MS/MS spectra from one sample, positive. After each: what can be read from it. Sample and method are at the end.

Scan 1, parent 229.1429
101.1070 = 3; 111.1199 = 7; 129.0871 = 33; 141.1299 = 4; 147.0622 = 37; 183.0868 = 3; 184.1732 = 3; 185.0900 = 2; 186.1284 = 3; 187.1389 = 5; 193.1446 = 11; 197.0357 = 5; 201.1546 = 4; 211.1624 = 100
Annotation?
Ion formula C12H21O4+; adduct and structure open. This scan alone may not settle the call. Much of the strong signal is not assigned to this ion. tR 9.2 min.

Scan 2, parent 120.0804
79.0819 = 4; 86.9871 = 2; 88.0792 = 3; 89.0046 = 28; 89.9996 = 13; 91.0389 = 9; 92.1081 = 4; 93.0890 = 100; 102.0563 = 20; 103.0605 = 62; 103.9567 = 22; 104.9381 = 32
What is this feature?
Tentative composition C8H10N+. This scan alone may not settle the call. Much of the strong signal is not assigned to this ion. tR 8.0 min.

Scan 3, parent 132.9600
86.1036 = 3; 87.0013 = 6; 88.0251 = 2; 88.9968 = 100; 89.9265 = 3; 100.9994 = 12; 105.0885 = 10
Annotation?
Reads as inorganic or metal-containing ion. This scan alone may not settle the call. tR 9.5 min.

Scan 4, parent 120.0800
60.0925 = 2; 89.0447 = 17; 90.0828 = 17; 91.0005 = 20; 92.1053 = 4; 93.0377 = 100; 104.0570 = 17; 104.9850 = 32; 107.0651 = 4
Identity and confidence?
Tentative composition C8H10N+. This scan alone may not settle the call. Much of the strong signal is not assigned to this ion. tR 8.3 min.

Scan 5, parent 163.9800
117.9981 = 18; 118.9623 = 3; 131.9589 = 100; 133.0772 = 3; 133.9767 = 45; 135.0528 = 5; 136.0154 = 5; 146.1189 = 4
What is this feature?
Reads as inorganic or metal-containing ion. This scan alone may not settle the call. tR 8.3 min.

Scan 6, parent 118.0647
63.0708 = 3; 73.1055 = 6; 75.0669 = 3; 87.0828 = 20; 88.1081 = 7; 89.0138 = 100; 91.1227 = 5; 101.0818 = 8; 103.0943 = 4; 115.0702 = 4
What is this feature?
Tentative composition C8H8N+. This scan alone may not settle the call. Much of the strong signal is not assigned to this ion. tR 8.8 min.

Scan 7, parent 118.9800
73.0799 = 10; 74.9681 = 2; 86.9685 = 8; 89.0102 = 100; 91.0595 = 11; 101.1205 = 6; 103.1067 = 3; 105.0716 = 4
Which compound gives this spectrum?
Reads as inorganic or metal-containing ion. This scan alone may not settle the call. tR 8.4 min.

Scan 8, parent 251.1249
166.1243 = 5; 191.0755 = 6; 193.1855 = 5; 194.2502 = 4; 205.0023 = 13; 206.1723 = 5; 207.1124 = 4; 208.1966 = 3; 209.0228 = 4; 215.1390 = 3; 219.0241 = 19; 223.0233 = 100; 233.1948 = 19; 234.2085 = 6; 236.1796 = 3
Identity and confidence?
Tentative composition C12H20NaO4+. Another ion of the same compound would help confirm this. Much of the strong signal is not assigned to this ion. tR 9.1 min.

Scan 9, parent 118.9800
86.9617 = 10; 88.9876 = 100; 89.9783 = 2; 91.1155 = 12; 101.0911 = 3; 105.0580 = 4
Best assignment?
Reads as inorganic or metal-containing ion. This scan alone may not settle the call. tR 9.3 min.

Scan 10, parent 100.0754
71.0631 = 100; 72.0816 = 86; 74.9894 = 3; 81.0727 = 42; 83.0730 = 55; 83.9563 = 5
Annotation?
Tentative composition C5H10NO+. Much of the strong signal is not assigned to this ion. tR 8.6 min.

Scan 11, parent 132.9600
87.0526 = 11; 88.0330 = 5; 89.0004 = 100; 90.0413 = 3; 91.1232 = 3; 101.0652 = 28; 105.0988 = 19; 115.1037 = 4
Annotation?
Reads as inorganic or metal-containing ion. This scan alone may not settle the call. tR 8.7 min.

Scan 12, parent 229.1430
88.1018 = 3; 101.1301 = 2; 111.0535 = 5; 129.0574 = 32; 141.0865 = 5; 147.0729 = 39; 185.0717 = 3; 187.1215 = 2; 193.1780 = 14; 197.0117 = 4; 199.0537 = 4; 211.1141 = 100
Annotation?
Tentative composition C12H21O4+. This scan alone may not settle the call. Much of the strong signal is not assigned to this ion. tR 8.5 min.

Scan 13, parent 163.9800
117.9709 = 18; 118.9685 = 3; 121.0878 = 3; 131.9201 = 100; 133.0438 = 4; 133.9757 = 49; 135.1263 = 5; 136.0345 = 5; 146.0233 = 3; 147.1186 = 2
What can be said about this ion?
Reads as inorganic or metal-containing ion. This scan alone may not settle the call. tR 7.9 min.

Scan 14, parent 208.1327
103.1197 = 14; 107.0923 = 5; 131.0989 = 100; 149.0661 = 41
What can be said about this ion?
Tentative composition C12H18NO2+. This scan alone may not settle the call. Much of the strong signal is not assigned to this ion. tR 8.5 min.

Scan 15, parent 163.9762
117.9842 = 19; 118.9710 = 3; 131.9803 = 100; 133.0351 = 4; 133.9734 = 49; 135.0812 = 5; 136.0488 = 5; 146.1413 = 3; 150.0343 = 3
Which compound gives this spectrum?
Reads as inorganic or metal-containing ion. This scan alone may not settle the call. tR 8.5 min.

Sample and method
Source: Homo sapiens
Instrument: LTQ Orbitrap Velos (Thermo Scientific)
Sample metadata: material: maternal plasma
Data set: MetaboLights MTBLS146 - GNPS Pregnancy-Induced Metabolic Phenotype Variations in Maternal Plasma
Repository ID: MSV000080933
